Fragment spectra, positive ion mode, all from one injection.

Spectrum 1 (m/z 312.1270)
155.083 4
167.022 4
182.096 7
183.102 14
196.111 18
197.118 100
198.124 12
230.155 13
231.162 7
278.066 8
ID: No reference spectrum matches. Tentative formulas, best first: C15H22NO4S+ (45% of fragment height). tR 4.4 min.

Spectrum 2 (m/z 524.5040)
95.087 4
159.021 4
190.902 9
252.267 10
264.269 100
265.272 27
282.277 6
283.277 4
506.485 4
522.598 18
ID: Tentatively the lipid Cer 33:1;O2 (C33H65NO3, [M+H]+). This scan alone may not settle the call. tR 10.2 min.

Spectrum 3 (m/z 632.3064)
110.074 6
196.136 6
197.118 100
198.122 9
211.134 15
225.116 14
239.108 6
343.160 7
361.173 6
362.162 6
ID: Best ion formula, uncertain: C33H46NO11+. tR 4.9 min.

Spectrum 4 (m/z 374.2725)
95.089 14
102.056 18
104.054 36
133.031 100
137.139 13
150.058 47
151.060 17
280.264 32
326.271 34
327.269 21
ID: Ion C20H40NO3S+, likely [M+H]+ of C20H39NO3S; structure open. Likely class: Carboxylic acids and derivatives. This scan alone may not settle the call. tR 7.5 min.

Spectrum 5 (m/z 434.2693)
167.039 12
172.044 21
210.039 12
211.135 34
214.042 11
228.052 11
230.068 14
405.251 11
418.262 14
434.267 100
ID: The ion is C23H41NNaO3S+. Another ion of the same compound would help confirm this. tR 7.7 min.

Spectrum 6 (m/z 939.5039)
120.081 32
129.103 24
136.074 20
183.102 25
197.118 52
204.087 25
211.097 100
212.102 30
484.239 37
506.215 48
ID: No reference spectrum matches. Formula: undetermined. Small ions: 120.081 C8H10N+. tR 5.7 min.

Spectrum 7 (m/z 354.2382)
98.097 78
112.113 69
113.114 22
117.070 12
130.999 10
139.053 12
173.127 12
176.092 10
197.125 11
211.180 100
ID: Best ion formula, uncertain: C18H32N3O4+. tR 3.6 min.

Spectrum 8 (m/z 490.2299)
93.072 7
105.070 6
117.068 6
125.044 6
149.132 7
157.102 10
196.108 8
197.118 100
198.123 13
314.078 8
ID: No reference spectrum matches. Formula: undetermined. Small ions: 149.132 C11H17+, 105.070 C8H9+. tR 5.0 min.

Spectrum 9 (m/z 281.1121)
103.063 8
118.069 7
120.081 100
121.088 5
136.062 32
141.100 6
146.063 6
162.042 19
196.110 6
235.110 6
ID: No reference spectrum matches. Formula: undetermined. Small ions: 136.062 C5H6N5+, 120.081 C8H10N+. tR 1.0 min.

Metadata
Organism: Mus musculus
Instrument: impact
Sample metadata: method: C18 RP-UHPLC, Bruker Maxis Impact, positive ESI; health: healthy; extract: methanol-water (1:1); material: caecum tissue
Data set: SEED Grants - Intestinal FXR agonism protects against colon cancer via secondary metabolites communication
